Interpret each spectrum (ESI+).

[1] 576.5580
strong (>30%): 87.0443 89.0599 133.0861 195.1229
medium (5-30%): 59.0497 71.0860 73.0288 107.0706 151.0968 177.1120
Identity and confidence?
Ion formula probably C34H74NO5+. Eluted at 7.2 min.
Possible structures for C34H70O5 [M+NH4]+ (probability): CCCCCCCCCCCCCCCCCCCCCCCCCCOCCOCCOCCOCCO (in silico) 19%; not listed 81%
Annotated peaks: 195.1229 = C8H19O5+; 151.0968 = C6H15O4+; 107.0706 = C4H11O3+; 87.0443 = C4H7O2+; 73.0288 = C3H5O2+; 71.0860 = C5H11+; 59.0497 = C3H7O+

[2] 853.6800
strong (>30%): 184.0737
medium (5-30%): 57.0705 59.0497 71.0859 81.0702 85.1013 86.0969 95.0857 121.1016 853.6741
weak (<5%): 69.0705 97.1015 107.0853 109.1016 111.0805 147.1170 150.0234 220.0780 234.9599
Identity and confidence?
Fragments with one fitting formula: 95.0857 C7H11+, 86.0969 C5H12N+, 85.1013 C6H13+, 81.0702 C6H9+, 71.0859 C5H11+, 59.0497 C3H7O+, 57.0705 C4H9+. Eluted at 7.4 min.

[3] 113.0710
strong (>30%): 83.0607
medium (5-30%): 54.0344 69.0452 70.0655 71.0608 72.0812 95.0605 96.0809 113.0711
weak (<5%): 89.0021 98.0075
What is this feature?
Ion C5H9N2O+, likely [M+H]+ of C5H8N2O; structure open. Eluted at 7.2 min.
Annotated peaks: 113.0711 = C5H9N2O+ precursor; 95.0605 = C5H7N2+ (loss of H2O); 83.0607 = C4H7N2+ (loss of CH2O); 71.0608 = C3H7N2+ (loss of C2H2O); 70.0655 = C4H8N+ (loss of HNCO); 69.0452 = C3H5N2+ (loss of C2H4O); 54.0344 = C3H4N+ (loss of C2H5NO)

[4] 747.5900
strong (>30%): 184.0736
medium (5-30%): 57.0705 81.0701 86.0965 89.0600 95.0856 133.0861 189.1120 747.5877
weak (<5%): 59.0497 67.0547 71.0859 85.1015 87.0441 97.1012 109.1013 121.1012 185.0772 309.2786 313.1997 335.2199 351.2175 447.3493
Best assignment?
Fragments with one fitting formula: 133.0861 C6H13O3+, 95.0856 C7H11+, 89.0600 C4H9O2+, 86.0965 C5H12N+, 81.0701 C6H9+, 57.0705 C4H9+. Eluted at 7.4 min.

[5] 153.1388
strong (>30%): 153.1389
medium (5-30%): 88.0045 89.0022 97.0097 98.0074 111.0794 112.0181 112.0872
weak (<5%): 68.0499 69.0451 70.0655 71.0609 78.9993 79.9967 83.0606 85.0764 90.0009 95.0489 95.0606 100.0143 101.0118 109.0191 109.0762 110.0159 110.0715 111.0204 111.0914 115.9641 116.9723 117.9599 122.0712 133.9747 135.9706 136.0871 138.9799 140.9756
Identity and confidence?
Ion formula C9H17N2+; adduct and structure open. This ion alone may not settle the call. Eluted at 7.3 min.

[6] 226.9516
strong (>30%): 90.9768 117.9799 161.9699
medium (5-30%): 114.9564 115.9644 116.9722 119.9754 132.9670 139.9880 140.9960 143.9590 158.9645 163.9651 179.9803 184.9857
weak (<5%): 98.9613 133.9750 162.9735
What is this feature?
Reads as inorganic or metal-containing ion. Eluted at 7.3 min.

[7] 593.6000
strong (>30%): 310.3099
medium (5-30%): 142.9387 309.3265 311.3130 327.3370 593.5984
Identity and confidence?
[M+H]+ of C38H76N2O2; probably CCCCCCCCCCCCCCCCCC(=O)NCCNC(=O)CCCCCCCCCCCCCCCCC or a near isomer. Likely class: Fatty Acyls. Eluted at 7.3 min.
Possible structures for C38H76N2O2 [M+H]+ (probability): CCCCCCCCCCCCCCCCCC(=O)NCCNC(=O)CCCCCCCCCCCCCCCCC 75%; not listed 25%
Annotated peaks: 593.5984 = C38H77N2O2+ precursor; 327.3370 = C20H43N2O+; 310.3099 = C20H40NO+; 309.3265 = C20H41N2+

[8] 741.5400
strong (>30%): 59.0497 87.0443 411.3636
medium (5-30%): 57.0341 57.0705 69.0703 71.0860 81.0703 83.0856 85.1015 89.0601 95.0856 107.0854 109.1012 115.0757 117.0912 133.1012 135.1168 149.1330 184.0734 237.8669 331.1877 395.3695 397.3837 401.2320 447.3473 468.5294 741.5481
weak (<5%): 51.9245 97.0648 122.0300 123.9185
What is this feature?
Ion formula probably C42H78O8P+. This ion alone may not settle the call. Eluted at 7.4 min.
Annotated peaks: 741.5481 = C42H78O8P+ precursor; 447.3473 = C28H47O4+; 411.3636 = C29H47O+; 397.3837 = C29H49+; 395.3695 = C29H47+; 331.1877 = C13H32O7P+; 184.0734 = C9H12O4+•; 149.1330 = C11H17+; 135.1168 = C10H15+; 133.1012 = C10H13+; 117.0912 = C6H13O2+; 115.0757 = C6H11O2+; 109.1012 = C8H13+; 107.0854 = C8H11+; 97.0648 = C6H9O+; 95.0856 = C7H11+; 87.0443 = C4H7O2+; 85.1015 = C6H13+; 83.0856 = C6H11+; 81.0703 = C6H9+; 71.0860 = C5H11+; 69.0703 = C5H9+; 59.0497 = C3H7O+; 57.0705 = C4H9+; 57.0341 = C3H5O+

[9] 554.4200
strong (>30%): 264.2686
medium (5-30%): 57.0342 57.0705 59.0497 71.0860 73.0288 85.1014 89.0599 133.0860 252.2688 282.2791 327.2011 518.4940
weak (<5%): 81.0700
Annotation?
Fragments with one fitting formula: 133.0860 C6H13O3+, 89.0599 C4H9O2+, 85.1014 C6H13+, 73.0288 C3H5O2+, 71.0860 C5H11+, 59.0497 C3H7O+, 57.0705 C4H9+, 57.0342 C3H5O+. Often a marker: 89.0599 (polyethylene glycol unit); isomers are possible. Eluted at 7.3 min.

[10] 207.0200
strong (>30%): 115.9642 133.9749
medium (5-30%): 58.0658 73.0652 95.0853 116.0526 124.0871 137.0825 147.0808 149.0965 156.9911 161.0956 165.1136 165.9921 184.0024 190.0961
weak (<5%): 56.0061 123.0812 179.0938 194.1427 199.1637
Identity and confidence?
Reads as inorganic or metal-containing ion. This scan alone may not settle the call. Eluted at 7.4 min.

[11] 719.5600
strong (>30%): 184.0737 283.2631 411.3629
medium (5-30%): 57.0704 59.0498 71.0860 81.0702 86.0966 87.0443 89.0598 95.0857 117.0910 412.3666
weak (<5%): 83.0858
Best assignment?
Fragments with one fitting formula: 95.0857 C7H11+, 89.0598 C4H9O2+, 87.0443 C4H7O2+, 86.0966 C5H12N+, 81.0702 C6H9+, 71.0860 C5H11+, 59.0498 C3H7O+, 57.0704 C4H9+. Tentative formulas, best first: C47H75O5+ (score 0.33, explains 89%). Eluted at 7.4 min.

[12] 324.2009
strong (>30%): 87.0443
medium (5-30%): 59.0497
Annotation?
Ion C14H30NO7+, likely [M+NH4]+ of C14H26O7; structure open. Eluted at 7.4 min.
Annotated peaks: 87.0443 = C4H7O2+; 59.0497 = C3H7O+

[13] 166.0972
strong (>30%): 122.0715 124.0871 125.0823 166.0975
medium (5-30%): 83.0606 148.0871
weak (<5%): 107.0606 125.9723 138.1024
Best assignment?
Ion C8H12N3O+, likely [M+H]+ of C8H11N3O; structure open. Eluted at 7.2 min.
Possible structures for C8H11N3O [M+H]+ (probability): N-[(2-methylpyrimidin-4-yl)methyl]acetamide, CC(=O)NCc1ccnc(C)n1 5%; CC(=O)Cc1cnc(C)nc1N (in silico) 5%; Cc1ncc(CCC=O)c(N)n1 (in silico) 3%; not listed 87%
Annotated peaks: 166.0975 = C8H12N3O+ precursor; 148.0871 = C8H10N3+ (loss of H2O); 124.0871 = C6H10N3+ (loss of C2H2O); 122.0715 = C6H8N3+ (loss of C2H4O); 107.0606 = C6H7N2+ (loss of C2H5NO); 83.0606 = C4H7N2+ (loss of C4H5NO)

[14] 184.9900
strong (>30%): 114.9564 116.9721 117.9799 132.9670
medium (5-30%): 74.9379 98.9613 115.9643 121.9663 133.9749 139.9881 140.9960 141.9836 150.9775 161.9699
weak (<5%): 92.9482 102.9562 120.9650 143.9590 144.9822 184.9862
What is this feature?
Reads as inorganic or metal-containing ion. Eluted at 7.3 min.

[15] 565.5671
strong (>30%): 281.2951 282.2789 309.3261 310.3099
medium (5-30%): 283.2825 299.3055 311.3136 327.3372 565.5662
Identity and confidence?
[M+H]+ of C36H72N2O2; probably N-[2-(hexadecanoylamino)ethyl]octadecanamide, CCCCCCCCCCCCCCCCCC(=O)NCCNC(=O)CCCCCCCCCCCCCCC or a near isomer. Likely class: Fatty Acyls. Eluted at 7.2 min.
Possible structures for C36H72N2O2 [M+H]+ (probability): N-[2-(hexadecanoylamino)ethyl]octadecanamide, CCCCCCCCCCCCCCCCCC(=O)NCCNC(=O)CCCCCCCCCCCCCCC 73%; not listed 27%
Annotated peaks: 565.5662 = C36H73N2O2+ precursor; 327.3372 = C20H43N2O+; 310.3099 = C20H40NO+; 309.3261 = C20H41N2+; 299.3055 = C18H39N2O+; 282.2789 = C18H36NO+; 281.2951 = C18H37N2+

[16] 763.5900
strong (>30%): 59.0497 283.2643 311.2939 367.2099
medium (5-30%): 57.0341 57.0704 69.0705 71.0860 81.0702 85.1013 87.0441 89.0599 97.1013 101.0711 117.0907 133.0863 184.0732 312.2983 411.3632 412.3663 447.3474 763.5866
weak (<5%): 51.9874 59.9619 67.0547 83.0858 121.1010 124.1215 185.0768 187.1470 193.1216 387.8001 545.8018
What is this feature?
Fragments with one fitting formula: 133.0863 C6H13O3+, 101.0711 C4H9N2O+, 97.1013 C7H13+, 89.0599 C4H9O2+, 87.0441 C4H7O2+, 85.1013 C6H13+, 81.0702 C6H9+, 71.0860 C5H11+, 69.0705 C5H9+, 59.0497 C3H7O+, 57.0704 C4H9+, 57.0341 C3H5O+. Often a marker: 89.0599 (polyethylene glycol unit); isomers are possible. Eluted at 7.5 min.

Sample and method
Sample origin: Homo sapiens
Instrument: Q Exactive
Preparation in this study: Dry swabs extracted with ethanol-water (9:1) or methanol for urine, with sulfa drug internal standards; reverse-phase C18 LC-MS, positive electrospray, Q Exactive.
Clinical group: healthy
Extract: ethanol-water (9:1)
Material: vagina
Method: C18 positive ESI, Q Exactive
Data set: Amerindians UrbanizationGradient
